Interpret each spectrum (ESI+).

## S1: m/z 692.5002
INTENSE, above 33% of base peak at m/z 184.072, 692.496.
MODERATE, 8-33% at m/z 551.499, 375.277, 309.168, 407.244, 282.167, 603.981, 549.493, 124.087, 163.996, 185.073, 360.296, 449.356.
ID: Tentatively the lipid LPC 32:5 (C40H72NO7P, [M+H-H2O]+). Retention 8.9 min.

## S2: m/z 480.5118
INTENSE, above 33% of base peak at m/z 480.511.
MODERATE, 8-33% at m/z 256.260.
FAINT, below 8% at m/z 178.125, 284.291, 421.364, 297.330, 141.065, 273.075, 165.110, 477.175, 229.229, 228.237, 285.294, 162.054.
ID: Ion formula probably C32H66NO+. This scan alone may not settle the call. Retention 8.9 min.

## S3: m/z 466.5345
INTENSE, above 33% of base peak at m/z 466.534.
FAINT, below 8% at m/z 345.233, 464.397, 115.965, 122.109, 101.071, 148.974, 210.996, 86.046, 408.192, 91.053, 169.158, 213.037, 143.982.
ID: Ion formula probably C32H68N+. Retention 9.8 min.

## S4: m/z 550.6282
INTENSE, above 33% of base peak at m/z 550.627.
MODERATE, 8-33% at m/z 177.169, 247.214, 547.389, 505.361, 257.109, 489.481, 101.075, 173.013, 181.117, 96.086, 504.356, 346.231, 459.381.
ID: Ion formula probably C38H80N+. Some main peaks are unassigned, so the spectrum may be mixed. Retention 9.9 min.

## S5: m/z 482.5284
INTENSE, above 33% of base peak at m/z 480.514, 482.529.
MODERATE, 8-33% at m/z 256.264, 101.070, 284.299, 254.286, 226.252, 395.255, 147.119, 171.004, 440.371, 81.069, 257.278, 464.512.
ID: Ion formula probably C32H68NO+. This scan alone may not settle the call. Retention 9.9 min.

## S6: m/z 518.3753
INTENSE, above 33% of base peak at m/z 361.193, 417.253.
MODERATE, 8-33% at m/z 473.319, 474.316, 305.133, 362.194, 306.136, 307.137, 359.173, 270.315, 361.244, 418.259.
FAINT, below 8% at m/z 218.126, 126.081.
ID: Neutral losses: C2H7N to 473.319. Formula: undetermined. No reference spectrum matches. Retention 10.0 min.

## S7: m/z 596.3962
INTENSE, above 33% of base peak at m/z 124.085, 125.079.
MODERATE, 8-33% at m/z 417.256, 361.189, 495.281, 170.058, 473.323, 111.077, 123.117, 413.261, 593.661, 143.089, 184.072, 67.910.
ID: Small ions: 123.117 C9H15+. Formula: undetermined. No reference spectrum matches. Retention 10.0 min.

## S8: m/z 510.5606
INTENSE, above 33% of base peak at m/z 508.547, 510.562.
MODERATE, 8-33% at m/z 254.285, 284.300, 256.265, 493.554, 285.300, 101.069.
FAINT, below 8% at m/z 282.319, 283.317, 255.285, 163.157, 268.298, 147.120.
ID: Ion formula probably C34H72NO+. Retention 10.1 min.

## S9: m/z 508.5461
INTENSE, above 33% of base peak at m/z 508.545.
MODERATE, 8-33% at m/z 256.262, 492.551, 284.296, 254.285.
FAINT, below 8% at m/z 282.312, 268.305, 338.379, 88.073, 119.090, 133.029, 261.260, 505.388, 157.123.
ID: Ion formula probably C34H70NO+. Retention 10.2 min.

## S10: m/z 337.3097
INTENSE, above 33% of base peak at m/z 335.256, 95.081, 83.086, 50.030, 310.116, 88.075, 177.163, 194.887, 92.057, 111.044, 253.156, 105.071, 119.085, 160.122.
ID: Ion formula probably C22H41O2+. This scan alone may not settle the call. Some main peaks are unassigned, so the spectrum may be mixed. Retention 10.4 min.

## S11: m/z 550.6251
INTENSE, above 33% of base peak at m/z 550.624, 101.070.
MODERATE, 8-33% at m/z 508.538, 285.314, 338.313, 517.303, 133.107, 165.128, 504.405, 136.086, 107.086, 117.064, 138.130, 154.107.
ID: Ion formula probably C38H80N+. This scan alone may not settle the call. Some main peaks are unassigned, so the spectrum may be mixed. Retention 10.4 min.

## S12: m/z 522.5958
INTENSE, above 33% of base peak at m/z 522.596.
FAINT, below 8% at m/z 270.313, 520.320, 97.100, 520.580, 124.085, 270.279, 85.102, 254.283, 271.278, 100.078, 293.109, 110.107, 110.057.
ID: Ion formula probably C36H76N+. Retention 10.7 min.

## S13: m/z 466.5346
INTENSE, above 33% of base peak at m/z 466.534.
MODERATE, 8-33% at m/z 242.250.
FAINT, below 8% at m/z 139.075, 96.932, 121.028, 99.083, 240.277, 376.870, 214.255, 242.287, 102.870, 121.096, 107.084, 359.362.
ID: Ion formula probably C32H68N+. This scan alone may not settle the call. Retention 10.9 min.

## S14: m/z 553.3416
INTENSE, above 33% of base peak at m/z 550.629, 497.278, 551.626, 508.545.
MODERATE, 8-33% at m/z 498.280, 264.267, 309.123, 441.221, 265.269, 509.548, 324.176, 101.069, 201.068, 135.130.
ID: Neutral losses: C4H8 to 497.278. Formula: undetermined. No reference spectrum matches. Retention 10.9 min.

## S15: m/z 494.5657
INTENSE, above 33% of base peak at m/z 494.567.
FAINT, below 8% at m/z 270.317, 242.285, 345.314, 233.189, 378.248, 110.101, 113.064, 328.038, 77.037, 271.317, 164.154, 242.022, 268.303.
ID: Ion formula probably C34H72N+. Retention 11.1 min.

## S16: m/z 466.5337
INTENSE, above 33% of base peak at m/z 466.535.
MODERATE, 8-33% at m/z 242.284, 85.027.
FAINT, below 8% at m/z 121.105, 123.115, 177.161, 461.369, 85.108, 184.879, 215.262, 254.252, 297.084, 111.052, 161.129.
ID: Ion formula probably C32H68N+. Retention 11.4 min.

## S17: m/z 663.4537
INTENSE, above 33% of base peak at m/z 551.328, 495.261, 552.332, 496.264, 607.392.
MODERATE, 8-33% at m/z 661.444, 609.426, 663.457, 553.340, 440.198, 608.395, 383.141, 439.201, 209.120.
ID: [M+H]+ of C42H63O4P; probably Tris(2,4-di-tert-butylphenyl)phosphate, CC(C)(C)c1ccc(OP(=O)(Oc2ccc(C(C)(C)C)cc2C(C)(C)C)Oc2ccc(C(C)(C)C)cc2C(C)(C)C)c(C(C)(C)C)c1 or a near isomer. Retention 11.4 min.

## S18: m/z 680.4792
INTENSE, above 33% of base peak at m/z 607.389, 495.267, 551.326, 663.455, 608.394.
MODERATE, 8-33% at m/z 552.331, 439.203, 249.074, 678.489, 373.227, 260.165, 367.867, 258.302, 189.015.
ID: [M+NH4]+ of C42H63O4P, probably Tris(2,4-di-tert-butylphenyl)phosphate, CC(C)(C)c1ccc(OP(=O)(Oc2ccc(C(C)(C)C)cc2C(C)(C)C)Oc2ccc(C(C)(C)C)cc2C(C)(C)C)c(C(C)(C)C)c1. Likely class: Organic phosphoric acids and derivatives. Retention 11.4 min.
Annotated peaks: 439.203 = C26H32O4P+; 495.267 = C30H40O4P+; 551.326 = C34H48O4P+; 607.389 = C38H56O4P+ loss of C4H11N; 663.455 = C42H64O4P+ loss of NH3
Structure candidates for C42H63O4P [M+NH4]+, most likely first: Tris(2,4-di-tert-butylphenyl)phosphate, CC(C)(C)c1ccc(OP(=O)(Oc2ccc(C(C)(C)C)cc2C(C)(C)C)Oc2ccc(C(C)(C)C)cc2C(C)(C)C)c(C(C)(C)C)c1 0.80; none of these 0.20

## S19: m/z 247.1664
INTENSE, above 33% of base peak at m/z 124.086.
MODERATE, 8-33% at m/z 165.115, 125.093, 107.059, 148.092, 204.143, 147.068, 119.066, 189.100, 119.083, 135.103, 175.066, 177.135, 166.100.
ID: Ion formula probably C12H19N6+. This scan alone may not settle the call. Some main peaks are unassigned, so the spectrum may be mixed. Retention 11.7 min.

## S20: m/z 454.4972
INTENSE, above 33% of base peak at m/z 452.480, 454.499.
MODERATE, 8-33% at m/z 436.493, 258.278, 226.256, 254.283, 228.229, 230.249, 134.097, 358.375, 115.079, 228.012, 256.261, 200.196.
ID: Ion formula probably C30H64NO+. Some main peaks are unassigned, so the spectrum may be mixed. Retention 12.0 min.

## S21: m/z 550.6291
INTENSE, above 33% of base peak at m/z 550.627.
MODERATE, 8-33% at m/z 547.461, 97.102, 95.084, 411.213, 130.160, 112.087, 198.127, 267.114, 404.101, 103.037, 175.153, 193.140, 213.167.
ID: Ion formula probably C38H80N+. Some main peaks are unassigned, so the spectrum may be mixed. Retention 12.0 min.

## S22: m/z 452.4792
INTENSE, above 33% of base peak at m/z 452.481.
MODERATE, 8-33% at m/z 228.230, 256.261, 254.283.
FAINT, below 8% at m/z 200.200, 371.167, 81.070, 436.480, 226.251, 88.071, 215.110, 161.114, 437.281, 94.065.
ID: Ion formula probably C30H62NO+. This scan alone may not settle the call. Retention 12.0 min.

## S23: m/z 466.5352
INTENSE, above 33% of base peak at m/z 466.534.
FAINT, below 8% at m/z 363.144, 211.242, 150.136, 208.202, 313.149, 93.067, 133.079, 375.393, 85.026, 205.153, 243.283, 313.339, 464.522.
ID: Ion formula probably C32H68N+. Retention 12.4 min.

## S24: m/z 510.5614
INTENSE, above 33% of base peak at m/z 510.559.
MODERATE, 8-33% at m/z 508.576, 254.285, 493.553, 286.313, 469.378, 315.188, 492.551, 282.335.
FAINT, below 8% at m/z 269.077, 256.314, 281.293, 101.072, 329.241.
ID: Ion formula probably C34H72NO+. Retention 12.5 min.

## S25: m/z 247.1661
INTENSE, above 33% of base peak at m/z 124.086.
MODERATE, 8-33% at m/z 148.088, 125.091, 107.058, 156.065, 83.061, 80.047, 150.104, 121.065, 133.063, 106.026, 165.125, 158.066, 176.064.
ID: Ion formula probably C12H19N6+. Retention 12.8 min.
Annotated peaks: 83.061 = C4H7N2+; 106.026 = C4H2N4+•; 124.086 = C6H10N3+; 133.063 = C7H7N3+•; 148.088 = C8H10N3+ loss of C4H9N3; 165.125 = C9H15N3+•

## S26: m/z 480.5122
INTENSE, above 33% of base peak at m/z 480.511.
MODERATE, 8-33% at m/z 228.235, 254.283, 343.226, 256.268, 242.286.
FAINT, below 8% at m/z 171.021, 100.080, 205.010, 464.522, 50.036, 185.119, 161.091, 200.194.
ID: Ion formula probably C32H66NO+. This scan alone may not settle the call. Retention 12.8 min.

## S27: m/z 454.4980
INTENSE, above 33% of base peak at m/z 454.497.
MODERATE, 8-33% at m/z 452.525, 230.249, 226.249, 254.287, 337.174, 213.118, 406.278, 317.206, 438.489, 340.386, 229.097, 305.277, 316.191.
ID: Ion formula probably C30H64NO+. This scan alone may not settle the call. Some main peaks are unassigned, so the spectrum may be mixed. Retention 12.9 min.

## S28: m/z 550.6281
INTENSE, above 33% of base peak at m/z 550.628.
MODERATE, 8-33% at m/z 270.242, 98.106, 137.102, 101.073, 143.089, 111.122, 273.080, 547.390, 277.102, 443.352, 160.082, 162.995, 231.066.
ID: Ion formula probably C38H80N+. Some main peaks are unassigned, so the spectrum may be mixed. Retention 13.1 min.

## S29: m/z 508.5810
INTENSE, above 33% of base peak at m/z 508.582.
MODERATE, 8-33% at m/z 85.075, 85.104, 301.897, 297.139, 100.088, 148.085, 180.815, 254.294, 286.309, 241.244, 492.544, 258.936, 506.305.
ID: Ion formula probably C35H74N+. This scan alone may not settle the call. Some main peaks are unassigned, so the spectrum may be mixed. Retention 13.2 min.

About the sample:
Species: Pseudomonas aeruginosa
MS platform: maXis
Strain: PACF08
Treatment: no bicarbonate (control)
Title: Bicarbonate and Pseudomonas 3D
Keywords: 3D Microbial culture
Accession: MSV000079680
